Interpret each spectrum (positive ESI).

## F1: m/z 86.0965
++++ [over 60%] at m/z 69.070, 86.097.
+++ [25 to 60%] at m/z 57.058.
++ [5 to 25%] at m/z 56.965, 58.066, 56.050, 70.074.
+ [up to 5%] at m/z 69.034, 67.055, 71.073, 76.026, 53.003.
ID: C5H12N+; most likely C5H11N as [M+H]+. No structure assigned. Retention time: 0.3 min.
Peak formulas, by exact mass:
- m/z 56.050 C3H6N+ loss of C2H6
- m/z 58.066 C3H8N+ loss of C2H4
- m/z 69.070 C5H9+ loss of NH3
- m/z 86.097 C5H12N+ (precursor)

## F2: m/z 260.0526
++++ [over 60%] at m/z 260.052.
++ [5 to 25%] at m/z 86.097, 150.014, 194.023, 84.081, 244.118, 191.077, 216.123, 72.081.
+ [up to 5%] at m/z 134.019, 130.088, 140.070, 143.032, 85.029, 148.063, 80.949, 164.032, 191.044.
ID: Tentative composition C11H11NNaO5+. Another ion of the same compound would help confirm this. Retention time: 0.3 min.

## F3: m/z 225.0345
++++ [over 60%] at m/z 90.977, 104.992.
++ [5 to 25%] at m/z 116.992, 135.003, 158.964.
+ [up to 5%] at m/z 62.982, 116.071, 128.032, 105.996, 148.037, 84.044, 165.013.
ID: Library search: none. Formula candidates: C7H14O4PS+ 0.16. Retention time: 0.3 min.

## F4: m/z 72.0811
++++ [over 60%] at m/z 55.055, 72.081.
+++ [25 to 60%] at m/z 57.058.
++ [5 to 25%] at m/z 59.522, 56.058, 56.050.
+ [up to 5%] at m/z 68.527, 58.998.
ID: Ion formula C4H10N+; adduct and structure open. May be an in-source fragment. Retention time: 0.3 min.
Peak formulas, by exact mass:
- m/z 55.055 C4H7+ loss of NH3
- m/z 56.050 C3H6N+ loss of CH4
- m/z 72.081 C4H10N+ (precursor)

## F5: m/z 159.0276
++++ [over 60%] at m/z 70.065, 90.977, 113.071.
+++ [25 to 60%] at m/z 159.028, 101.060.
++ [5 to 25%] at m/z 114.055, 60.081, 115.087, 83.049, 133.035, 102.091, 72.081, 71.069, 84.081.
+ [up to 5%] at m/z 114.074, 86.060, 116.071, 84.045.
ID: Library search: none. No formula scored well. Retention time: 0.3 min.

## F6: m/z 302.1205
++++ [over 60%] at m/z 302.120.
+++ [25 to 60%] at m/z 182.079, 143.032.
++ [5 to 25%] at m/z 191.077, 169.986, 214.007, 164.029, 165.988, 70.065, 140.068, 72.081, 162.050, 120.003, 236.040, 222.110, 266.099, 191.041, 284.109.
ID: Tentative composition C11H21NNaO7+. Retention time: 0.3 min.
Chance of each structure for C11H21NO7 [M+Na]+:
- CC(C)C(NC(C=O)C(O)C(O)C(O)CO)C(=O)O: 0.19
- other: 0.81
Peak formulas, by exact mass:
- m/z 70.065 C4H8N+
- m/z 72.081 C4H10N+
- m/z 140.068 C5H11NNaO2+
- m/z 143.032 C4H8NaO4+
- m/z 182.079 C7H13NNaO3+
- m/z 222.110 C10H17NNaO3+ loss of CH4O4
- m/z 284.109 C11H19NNaO6+ loss of H2O
- m/z 302.120 C11H21NNaO7+ (precursor)

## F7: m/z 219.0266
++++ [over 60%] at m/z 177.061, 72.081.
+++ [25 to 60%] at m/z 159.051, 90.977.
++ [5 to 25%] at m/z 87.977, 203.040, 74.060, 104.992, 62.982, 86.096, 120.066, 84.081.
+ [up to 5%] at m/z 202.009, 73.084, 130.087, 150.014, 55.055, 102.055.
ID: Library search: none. No formula scored well. Small ions: 74.060 C3H8NO+. Retention time: 0.3 min.

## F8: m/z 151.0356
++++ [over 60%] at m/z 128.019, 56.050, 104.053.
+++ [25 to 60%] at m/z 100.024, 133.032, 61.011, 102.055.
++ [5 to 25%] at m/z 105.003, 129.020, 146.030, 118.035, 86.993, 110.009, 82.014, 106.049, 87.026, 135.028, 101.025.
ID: Reads as magnesium adduct ion (MgC5H7N2O2+). A better scan would help confirm this. Retention time: 0.3 min.

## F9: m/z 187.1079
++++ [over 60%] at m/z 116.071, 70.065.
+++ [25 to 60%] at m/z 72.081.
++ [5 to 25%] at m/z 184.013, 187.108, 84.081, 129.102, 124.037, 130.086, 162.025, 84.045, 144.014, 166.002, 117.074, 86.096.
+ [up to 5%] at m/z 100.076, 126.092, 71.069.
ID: Likely Alanyl-proline, CC(N)C(=O)N1CCCC1C(=O)O or a close isomer (C8H14N2O3, [M+H]+). Likely class: Carboxylic acids and derivatives. Retention time: 0.4 min.
Chance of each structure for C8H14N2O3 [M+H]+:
- Alanyl-proline, CC(N)C(=O)N1CCCC1C(=O)O: 0.73
- other: 0.27
Peak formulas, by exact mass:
- m/z 70.065 C4H8N+
- m/z 72.081 C4H10N+
- m/z 84.045 C4H6NO+
- m/z 84.081 C5H10N+
- m/z 86.096 C5H12N+
- m/z 100.076 C5H10NO+ loss of C3H5NO2
- m/z 116.071 C5H10NO2+ loss of C3H5NO
- m/z 126.092 C7H12NO+ loss of CH3NO2
- m/z 129.102 C6H13N2O+ loss of C2H2O2
- m/z 130.086 C6H12NO2+ loss of C2H3NO
- m/z 187.108 C8H15N2O3+ (precursor)

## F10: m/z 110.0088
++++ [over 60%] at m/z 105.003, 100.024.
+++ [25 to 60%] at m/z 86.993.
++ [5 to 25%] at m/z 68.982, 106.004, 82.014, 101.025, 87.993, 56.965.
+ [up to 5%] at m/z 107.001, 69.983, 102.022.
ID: Reads as magnesium adduct ion (MgC3H4NO2+). Retention time: 0.4 min.

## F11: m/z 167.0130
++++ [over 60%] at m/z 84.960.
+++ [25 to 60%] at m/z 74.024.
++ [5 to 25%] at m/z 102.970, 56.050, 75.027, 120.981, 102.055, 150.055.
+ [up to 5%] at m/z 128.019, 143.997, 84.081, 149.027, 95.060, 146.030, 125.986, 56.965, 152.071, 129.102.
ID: Reads as calcium adduct ion (CaC5H7N2O2+). A better scan would help confirm this. Retention time: 0.4 min.

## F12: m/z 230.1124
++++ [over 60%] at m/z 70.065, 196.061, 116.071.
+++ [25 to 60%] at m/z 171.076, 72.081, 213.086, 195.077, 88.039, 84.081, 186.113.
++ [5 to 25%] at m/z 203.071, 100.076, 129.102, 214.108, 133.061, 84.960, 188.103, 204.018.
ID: C9H16N3O4+; most likely C9H15N3O4 as [M+H]+. No structure assigned. Likely class: Carboxylic acids and derivatives. Retention time: 0.4 min.
Peak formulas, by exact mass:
- m/z 70.065 C4H8N+
- m/z 72.081 C4H10N+
- m/z 84.081 C5H10N+
- m/z 88.039 C3H6NO2+
- m/z 100.076 C5H10NO+
- m/z 116.071 C5H10NO2+
- m/z 129.102 C6H13N2O+
- m/z 133.061 C4H9N2O3+ loss of C5H7NO
- m/z 171.076 C7H11N2O3+ loss of C2H5NO
- m/z 188.103 C7H14N3O3+ loss of C2H2O
- m/z 195.077 C9H11N2O3+ loss of H2O + NH3
- m/z 213.086 C9H13N2O4+ loss of NH3

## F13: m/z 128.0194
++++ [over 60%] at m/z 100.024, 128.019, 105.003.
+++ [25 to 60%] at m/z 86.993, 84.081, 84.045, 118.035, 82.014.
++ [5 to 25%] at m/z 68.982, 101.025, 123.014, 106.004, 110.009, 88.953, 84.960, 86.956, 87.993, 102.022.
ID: Reads as magnesium adduct ion (MgC3H6NO3+). Retention time: 0.4 min.

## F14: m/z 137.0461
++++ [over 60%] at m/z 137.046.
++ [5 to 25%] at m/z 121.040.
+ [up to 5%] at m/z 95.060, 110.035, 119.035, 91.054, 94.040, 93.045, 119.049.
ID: C5H5N4O+; most likely C5H4N4O as [M+H]+. No structure assigned. Retention time: 0.4 min.

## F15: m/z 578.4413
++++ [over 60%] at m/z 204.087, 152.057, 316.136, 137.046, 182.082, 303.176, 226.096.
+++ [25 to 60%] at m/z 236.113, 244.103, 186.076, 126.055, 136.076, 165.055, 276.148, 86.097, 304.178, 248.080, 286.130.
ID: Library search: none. No formula scored well. Small ions: 86.097 C5H12N+. Retention time: 0.4 min.

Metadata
Organism: Mus musculus
Mass spectrometer: Q-Exactive
Preparation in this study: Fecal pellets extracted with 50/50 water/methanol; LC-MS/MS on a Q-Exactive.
Setting: In chamber
Cage: 1
Extract: 50/50 water/methanol
Dose: 8 weeks
Treatment: intermittent hypoxia (IHH)
Latitude and longitude as deposited: 32.84 N, 117.26 W
Material: feces
Time: collection 17
Medium: high-fat diet
Genotype: LDLR knockout
Title: Mouse Fecal Metabolites
Repository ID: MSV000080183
